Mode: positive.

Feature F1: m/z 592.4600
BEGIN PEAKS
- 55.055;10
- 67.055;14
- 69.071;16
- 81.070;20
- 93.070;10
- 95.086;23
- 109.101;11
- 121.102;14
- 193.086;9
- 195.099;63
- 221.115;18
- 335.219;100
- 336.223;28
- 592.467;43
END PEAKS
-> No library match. Formula: undetermined. Fragments with one fitting formula: 121.102 C9H13+, 109.101 C8H13+, 95.086 C7H11+, 93.070 C7H9+, 81.070 C6H9+, 69.071 C5H9+, 67.055 C5H7+, 55.055 C4H7+. RT 8.7 min.

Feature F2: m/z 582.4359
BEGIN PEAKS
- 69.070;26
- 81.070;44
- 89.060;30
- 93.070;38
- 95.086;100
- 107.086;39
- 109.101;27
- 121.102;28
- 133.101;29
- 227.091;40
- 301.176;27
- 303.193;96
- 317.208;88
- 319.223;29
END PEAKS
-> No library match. Formula: undetermined. Fragments with one fitting formula: 133.101 C10H13+, 121.102 C9H13+, 109.101 C8H13+, 107.086 C8H11+, 95.086 C7H11+, 93.070 C7H9+, 89.060 C4H9O2+, 81.070 C6H9+, 69.070 C5H9+. Possible markers: 89.060 (polyethylene glycol unit). RT 8.7 min.

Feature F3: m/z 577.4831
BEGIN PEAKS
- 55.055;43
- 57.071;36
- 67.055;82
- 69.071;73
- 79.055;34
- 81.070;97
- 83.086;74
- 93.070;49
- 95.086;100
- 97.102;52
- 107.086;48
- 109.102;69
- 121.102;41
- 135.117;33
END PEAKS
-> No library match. Formula: undetermined. Fragments with one fitting formula: 135.117 C10H15+, 121.102 C9H13+, 109.102 C8H13+, 107.086 C8H11+, 97.102 C7H13+, 95.086 C7H11+, 93.070 C7H9+, 83.086 C6H11+, 81.070 C6H9+, 79.055 C6H7+, 69.071 C5H9+, 67.055 C5H7+, 57.071 C4H9+, 55.055 C4H7+. RT 8.7 min.

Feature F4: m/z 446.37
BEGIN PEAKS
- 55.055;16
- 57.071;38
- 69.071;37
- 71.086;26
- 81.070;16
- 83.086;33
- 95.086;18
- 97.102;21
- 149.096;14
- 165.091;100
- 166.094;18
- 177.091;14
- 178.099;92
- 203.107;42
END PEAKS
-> Tentative composition C29H49O3+. What was isolated is the M+1 isotope of that ion. Confidence 0.78. RT 8.7 min.

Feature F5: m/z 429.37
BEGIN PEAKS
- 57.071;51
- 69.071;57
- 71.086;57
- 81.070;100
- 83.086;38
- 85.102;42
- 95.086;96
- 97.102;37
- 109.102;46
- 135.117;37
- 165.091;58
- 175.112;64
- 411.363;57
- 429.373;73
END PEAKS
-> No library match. Formula: undetermined. Fragments with one fitting formula: 135.117 C10H15+, 109.102 C8H13+, 97.102 C7H13+, 95.086 C7H11+, 85.102 C6H13+, 83.086 C6H11+, 81.070 C6H9+, 71.086 C5H11+, 69.071 C5H9+, 57.071 C4H9+. RT 8.7 min.

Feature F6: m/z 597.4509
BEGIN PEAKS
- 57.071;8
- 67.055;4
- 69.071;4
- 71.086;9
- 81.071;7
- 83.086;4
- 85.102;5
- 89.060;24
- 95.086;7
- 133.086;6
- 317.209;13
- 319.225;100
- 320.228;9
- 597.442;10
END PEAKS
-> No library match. Formula: undetermined. Fragments with one fitting formula: 95.086 C7H11+, 89.060 C4H9O2+, 81.071 C6H9+, 71.086 C5H11+, 57.071 C4H9+. Possible markers: 89.060 (polyethylene glycol unit). RT 8.7 min.

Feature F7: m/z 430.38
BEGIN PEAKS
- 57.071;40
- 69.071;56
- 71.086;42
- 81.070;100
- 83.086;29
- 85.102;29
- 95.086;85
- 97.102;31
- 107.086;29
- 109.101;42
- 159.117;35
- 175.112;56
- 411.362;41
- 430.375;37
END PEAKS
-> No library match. Formula: undetermined. Fragments with one fitting formula: 159.117 C12H15+, 109.101 C8H13+, 107.086 C8H11+, 97.102 C7H13+, 95.086 C7H11+, 85.102 C6H13+, 83.086 C6H11+, 81.070 C6H9+, 71.086 C5H11+, 69.071 C5H9+, 57.071 C4H9+. RT 8.7 min.

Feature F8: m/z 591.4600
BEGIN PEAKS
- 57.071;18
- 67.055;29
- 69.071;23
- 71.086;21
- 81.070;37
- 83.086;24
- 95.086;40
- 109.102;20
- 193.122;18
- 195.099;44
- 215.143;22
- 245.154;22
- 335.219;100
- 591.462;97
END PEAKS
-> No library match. Formula: undetermined. Fragments with one fitting formula: 109.102 C8H13+, 95.086 C7H11+, 83.086 C6H11+, 81.070 C6H9+, 71.086 C5H11+, 69.071 C5H9+, 67.055 C5H7+, 57.071 C4H9+. RT 8.7 min.

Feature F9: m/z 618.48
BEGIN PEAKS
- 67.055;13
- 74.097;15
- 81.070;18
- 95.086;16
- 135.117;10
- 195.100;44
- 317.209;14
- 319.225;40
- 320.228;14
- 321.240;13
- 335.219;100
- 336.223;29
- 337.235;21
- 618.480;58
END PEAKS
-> Tentative composition C36H66NaO6+. What was isolated is the M+1 isotope of that ion. Confidence 0.62. RT 8.7 min.

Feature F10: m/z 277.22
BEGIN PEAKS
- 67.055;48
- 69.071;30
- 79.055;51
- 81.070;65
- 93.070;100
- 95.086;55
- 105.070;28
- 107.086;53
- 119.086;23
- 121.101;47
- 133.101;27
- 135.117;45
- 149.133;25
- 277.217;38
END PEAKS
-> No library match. Formula: undetermined. Fragments with one fitting formula: 69.071 C5H9+, 67.055 C5H7+. RT 8.7 min.

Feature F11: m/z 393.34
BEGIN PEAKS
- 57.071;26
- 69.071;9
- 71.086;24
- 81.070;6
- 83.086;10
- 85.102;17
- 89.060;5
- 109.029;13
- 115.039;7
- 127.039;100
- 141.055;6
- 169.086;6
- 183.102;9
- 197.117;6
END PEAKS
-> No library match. Formula: undetermined. Fragments with one fitting formula: 115.039 C5H7O3+, 89.060 C4H9O2+, 85.102 C6H13+, 83.086 C6H11+, 81.070 C6H9+, 71.086 C5H11+, 69.071 C5H9+, 57.071 C4H9+. RT 8.7 min.

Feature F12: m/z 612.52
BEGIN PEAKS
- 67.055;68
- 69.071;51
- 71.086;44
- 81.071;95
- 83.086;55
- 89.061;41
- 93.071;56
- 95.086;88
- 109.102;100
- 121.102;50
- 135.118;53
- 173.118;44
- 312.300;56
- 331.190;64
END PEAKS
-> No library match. Formula: undetermined. Fragments with one fitting formula: 173.118 C9H17O3+, 135.118 C10H15+, 121.102 C9H13+, 109.102 C8H13+, 95.086 C7H11+, 93.071 C7H9+, 89.061 C4H9O2+, 83.086 C6H11+, 81.071 C6H9+, 71.086 C5H11+, 69.071 C5H9+, 67.055 C5H7+. Possible markers: 89.061 (polyethylene glycol unit). RT 8.8 min.

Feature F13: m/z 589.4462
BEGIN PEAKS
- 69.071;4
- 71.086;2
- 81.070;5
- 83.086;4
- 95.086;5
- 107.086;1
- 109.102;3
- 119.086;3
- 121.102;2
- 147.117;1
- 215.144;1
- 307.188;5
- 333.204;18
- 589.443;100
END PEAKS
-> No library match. Formula: undetermined. Fragments with one fitting formula: 147.117 C11H15+, 121.102 C9H13+, 119.086 C9H11+, 109.102 C8H13+, 107.086 C8H11+, 95.086 C7H11+, 83.086 C6H11+, 81.070 C6H9+, 71.086 C5H11+, 69.071 C5H9+. RT 8.8 min.

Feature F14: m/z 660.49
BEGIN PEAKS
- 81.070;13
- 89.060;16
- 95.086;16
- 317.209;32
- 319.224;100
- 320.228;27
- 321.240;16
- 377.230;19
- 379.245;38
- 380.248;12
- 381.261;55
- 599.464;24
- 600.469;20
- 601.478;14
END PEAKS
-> C38H68NaO7+; most likely C38H68O7 as [M+Na]+. No structure assigned. What was isolated is the M+1 isotope of that ion. Confidence 0.83. RT 8.8 min.

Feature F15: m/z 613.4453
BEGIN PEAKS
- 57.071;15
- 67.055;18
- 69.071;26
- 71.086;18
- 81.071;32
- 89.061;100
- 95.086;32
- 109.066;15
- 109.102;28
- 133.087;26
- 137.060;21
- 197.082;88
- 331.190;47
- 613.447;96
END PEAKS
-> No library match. Formula: undetermined. Fragments with one fitting formula: 109.102 C8H13+, 109.066 C7H9O+, 95.086 C7H11+, 89.061 C4H9O2+, 81.071 C6H9+, 71.086 C5H11+, 69.071 C5H9+, 67.055 C5H7+, 57.071 C4H9+. Possible markers: 89.061 (polyethylene glycol unit). RT 8.8 min.

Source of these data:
Sample origin: Euphorbiaceae
Mass spectrometer: Q-Exactive Plus
Preparation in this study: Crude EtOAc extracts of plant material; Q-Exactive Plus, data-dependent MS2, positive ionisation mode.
Material: plant crude extract
Setting: New Caledonia
Extract: ethyl acetate
Method: Q-Exactive Plus, ddMS2, positive mode
Dataset: New Caledonian Euphorbiaceae part1
Repository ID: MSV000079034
